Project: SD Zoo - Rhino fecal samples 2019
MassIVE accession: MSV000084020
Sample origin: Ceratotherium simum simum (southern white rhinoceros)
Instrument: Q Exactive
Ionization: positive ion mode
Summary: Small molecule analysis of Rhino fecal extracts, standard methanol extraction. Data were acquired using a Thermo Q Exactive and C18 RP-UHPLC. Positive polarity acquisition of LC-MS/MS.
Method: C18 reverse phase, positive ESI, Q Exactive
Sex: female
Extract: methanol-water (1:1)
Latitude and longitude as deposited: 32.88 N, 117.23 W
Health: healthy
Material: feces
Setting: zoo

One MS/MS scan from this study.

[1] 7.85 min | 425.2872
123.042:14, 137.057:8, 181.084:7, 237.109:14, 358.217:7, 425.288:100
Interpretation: Ion C22H42NaO6+, likely [M+Na]+ of C22H42O6; structure open. (p = 0.73).
Peak formulas, by exact mass: 123.042 = C5H8NaO2+; 137.057 = C6H10NaO2+; 181.084 = C8H14NaO3+; 237.109 = C11H18NaO4+ (loss of C11H24O2); 425.288 = C22H42NaO6+ precursor
Structure candidates for C22H42O6 [M+Na]+, most likely first: 0.22 Span 40, CCCCCCCCCCCCCCCC(=O)OCC(O)C1OCC(O)C1O; 0.10 Triethylene glycol bis(2-ethylhexanoate), CCCCC(CC)C(=O)OCCOCCOCCOC(=O)C(CC)CCCC; 0.68 not listed
